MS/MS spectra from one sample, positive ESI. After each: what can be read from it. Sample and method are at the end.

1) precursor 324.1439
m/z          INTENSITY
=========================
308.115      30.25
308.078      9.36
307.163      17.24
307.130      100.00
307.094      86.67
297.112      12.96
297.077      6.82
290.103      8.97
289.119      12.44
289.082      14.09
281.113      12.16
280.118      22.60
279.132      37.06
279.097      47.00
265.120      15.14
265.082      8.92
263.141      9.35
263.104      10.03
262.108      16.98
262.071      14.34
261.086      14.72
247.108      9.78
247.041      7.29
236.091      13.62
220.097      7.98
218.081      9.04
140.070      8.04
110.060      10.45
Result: By mass alone: 140.070 C7H10NO2+, 110.060 C6H8NO+. Eluted at 58 s.

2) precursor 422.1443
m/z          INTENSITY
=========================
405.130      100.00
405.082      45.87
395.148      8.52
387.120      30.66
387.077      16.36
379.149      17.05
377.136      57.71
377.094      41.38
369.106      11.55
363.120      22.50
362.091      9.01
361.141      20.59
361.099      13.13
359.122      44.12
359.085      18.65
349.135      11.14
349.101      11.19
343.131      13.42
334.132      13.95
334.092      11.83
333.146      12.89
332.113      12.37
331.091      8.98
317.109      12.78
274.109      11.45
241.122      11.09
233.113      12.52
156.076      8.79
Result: By mass alone: 156.076 C6H10N3O2+. Eluted at 62 s.

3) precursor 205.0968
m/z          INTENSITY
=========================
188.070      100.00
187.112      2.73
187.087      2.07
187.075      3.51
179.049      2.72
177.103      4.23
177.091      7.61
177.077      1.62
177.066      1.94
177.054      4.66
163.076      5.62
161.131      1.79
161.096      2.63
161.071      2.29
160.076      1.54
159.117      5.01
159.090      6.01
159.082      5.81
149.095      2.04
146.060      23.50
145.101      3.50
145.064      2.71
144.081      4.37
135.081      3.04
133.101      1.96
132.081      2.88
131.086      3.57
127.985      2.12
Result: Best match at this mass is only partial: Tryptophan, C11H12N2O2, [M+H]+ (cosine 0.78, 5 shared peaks). Formula candidates: C11H13N2O2+ (42% of fragment height). If right, neutral C11H12N2O2, [M+H]+. Assuming C11H13N2O2+: main product ions: 188.070 C11H10NO2+, 159.090 C10H11N2+, 146.060 C9H8NO+, 144.081 C10H10N+. Mass differences fit NH3 to 188.070. Eluted at 143 s.

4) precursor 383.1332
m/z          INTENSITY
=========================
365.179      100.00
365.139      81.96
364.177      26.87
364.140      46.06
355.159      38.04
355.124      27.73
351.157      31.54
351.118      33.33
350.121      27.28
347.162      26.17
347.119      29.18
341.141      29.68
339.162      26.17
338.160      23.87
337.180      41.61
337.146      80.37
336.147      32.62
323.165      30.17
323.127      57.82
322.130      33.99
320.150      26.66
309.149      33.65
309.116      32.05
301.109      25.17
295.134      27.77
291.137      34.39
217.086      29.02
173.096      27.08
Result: Best ion formula, uncertain: C18H23O9+. Another ion of the same compound would help confirm this. Eluted at 234 s.

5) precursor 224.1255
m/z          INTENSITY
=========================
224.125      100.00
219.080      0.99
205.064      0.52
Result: Ion formula C10H19NNaO3+; adduct and structure open. Another ion of the same compound would help confirm this. Eluted at 298 s.

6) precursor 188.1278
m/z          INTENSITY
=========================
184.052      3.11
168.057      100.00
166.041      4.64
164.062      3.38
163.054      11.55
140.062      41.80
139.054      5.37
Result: Best ion formula, uncertain: C9H18NO3+. Another ion of the same compound would help confirm this. Eluted at 299 s.

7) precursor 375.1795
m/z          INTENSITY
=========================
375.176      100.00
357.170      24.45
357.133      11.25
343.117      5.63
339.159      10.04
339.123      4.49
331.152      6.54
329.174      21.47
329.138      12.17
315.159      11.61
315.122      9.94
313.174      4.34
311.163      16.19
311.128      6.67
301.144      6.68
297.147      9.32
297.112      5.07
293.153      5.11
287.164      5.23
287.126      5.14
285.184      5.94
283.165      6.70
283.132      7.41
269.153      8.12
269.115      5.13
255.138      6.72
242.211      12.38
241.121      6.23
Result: Mass differences fit CH2O2 to 329.174, C2H6O to 329.138, C2H4O2 to 315.159, CH2O2 + H2O to 311.163. Eluted at 356 s.

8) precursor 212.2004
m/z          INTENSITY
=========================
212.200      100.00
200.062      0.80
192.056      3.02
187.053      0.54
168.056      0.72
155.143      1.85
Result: Best ion formula, uncertain: C13H26NO+. This spectrum alone may not be enough to confirm it. Eluted at 378 s.

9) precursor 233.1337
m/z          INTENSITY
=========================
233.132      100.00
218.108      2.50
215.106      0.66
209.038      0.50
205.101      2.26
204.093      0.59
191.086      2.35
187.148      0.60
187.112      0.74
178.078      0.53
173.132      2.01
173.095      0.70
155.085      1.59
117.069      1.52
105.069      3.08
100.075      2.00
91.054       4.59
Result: Mass differences fit C2H4 to 205.101, C3H6 to 191.086. By mass alone: 173.132 C13H17+, 155.085 C12H11+, 117.069 C9H9+, 105.069 C8H9+, 91.054 C7H7+. Commonly read as 91.054 (benzyl or tropylium), though other structures fit. Eluted at 385 s.

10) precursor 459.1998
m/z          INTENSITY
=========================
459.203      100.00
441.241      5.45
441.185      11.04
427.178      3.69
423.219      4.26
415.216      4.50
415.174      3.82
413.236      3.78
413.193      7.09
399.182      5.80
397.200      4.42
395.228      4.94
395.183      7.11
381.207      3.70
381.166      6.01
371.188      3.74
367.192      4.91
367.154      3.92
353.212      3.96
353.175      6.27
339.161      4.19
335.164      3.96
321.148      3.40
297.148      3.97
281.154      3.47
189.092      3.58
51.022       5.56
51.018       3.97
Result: Mass differences fit CH2O2 to 413.193, CH2O2 + H2O to 395.183. Eluted at 397 s.

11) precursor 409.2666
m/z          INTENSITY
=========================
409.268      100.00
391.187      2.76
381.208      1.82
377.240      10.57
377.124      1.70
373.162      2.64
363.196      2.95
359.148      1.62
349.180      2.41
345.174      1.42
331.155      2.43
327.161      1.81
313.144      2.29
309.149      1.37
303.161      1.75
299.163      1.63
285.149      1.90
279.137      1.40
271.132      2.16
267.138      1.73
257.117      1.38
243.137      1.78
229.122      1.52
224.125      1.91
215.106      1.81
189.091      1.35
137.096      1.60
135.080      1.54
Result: Mass differences fit CH4O to 377.240. By mass alone: 137.096 C9H13O+, 135.080 C9H11O+. Eluted at 404 s.

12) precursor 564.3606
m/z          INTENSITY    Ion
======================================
564.360      100.00       C28H51N3NaO7+ precursor
378.244      4.55
377.240      26.93        C19H34N2NaO4+
377.174      0.60
364.228      4.05
363.225      27.86        C18H32N2NaO4+
224.127      0.66
Result: Ion C28H51N3NaO7+, likely [M+Na]+ of C28H51N3O7; structure open. Confidence 0.87. Eluted at 407 s.

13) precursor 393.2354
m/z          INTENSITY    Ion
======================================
393.236      100.00       C19H34N2NaO5+ precursor
383.996      2.50
375.180      5.40
361.164      3.02
357.171      4.00
347.187      3.63
333.174      4.00
333.136      1.83
329.176      3.76
329.140      1.75
315.160      4.85
315.125      1.92
297.148      3.28
287.163      3.99         C18H23O3+
287.125      2.38
283.171      1.91
283.133      1.82
273.149      2.00
269.152      2.31         C18H21O2+
241.159      1.76
227.143      1.69         C16H19O+
225.109      2.52         C10H18NaO4+
217.121      2.03
210.109      24.69        C9H17NNaO3+
206.115      5.05         C10H17NNaO2+
191.115      24.01        C9H16N2NaO+
173.096      1.72         C12H13O+
139.050      2.13         C6H7N2O2+
Result: Best ion formula, uncertain: C19H34N2NaO5+. A better scan would help confirm this. Confidence 0.71. Eluted at 417 s.

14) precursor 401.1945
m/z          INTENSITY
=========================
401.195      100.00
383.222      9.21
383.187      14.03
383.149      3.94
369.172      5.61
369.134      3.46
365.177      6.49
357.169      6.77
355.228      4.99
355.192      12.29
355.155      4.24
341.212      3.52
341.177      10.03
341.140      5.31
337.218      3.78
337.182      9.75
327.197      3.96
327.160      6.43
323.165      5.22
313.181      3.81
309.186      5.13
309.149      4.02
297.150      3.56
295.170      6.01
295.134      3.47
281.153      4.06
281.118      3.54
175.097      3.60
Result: No annotation. Eluted at 439 s.

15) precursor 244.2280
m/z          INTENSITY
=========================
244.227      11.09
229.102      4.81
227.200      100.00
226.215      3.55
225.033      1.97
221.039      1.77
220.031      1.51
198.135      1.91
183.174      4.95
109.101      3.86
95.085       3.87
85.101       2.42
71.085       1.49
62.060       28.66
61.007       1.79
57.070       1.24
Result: Mass differences fit NH3 to 227.200. By mass alone: 62.060 C2H8NO+. Eluted at 471 s.

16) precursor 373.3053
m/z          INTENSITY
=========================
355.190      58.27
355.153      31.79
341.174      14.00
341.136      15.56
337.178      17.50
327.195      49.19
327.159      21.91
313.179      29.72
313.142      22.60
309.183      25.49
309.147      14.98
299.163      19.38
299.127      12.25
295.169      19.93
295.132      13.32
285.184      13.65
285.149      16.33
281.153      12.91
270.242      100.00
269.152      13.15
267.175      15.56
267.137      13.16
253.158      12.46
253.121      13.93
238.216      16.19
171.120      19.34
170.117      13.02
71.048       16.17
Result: Best ion formula, uncertain: C20H41N2O4+. This spectrum alone may not be enough to confirm it. Eluted at 471 s.

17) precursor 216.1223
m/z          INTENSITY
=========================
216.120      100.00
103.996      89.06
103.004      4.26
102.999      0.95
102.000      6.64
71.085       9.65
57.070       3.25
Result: Best ion formula, uncertain: C11H20NOS+. The selected precursor is its M+2 isotope peak. Eluted at 504 s.

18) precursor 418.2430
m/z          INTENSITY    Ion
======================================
408.002      9.10
405.065      3.42
386.203      3.78
372.224      3.24
361.983      3.40
355.286      3.31
339.199      6.00         C15H31O8+ (C5H5N lost)
268.910      3.50
227.051      3.83
182.057      100.00       C9H10O4+•
165.031      8.32
164.047      5.92
149.993      6.22
112.964      2.98
93.109       3.57
76.953       3.20
57.042       3.29
Result: Best ion formula, uncertain: C20H36NO8+. Another ion of the same compound would help confirm this. Confidence 0.76. Eluted at 525 s.

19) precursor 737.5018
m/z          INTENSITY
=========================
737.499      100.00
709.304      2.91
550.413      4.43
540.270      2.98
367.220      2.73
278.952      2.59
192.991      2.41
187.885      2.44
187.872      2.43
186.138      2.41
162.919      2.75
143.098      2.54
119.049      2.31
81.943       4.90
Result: Ion formula C36H74NaO13+; adduct and structure open. Another ion of the same compound would help confirm this. Eluted at 535 s.

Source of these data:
Source given for the study: environmental samples
Acquired on: Q Exactive
This injection: setting: California Current Ecosystem, deep water (>500 m); material: deep seawater dissolved organic matter
Data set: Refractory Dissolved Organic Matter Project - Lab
Tags: dissolved organic matter
Accession: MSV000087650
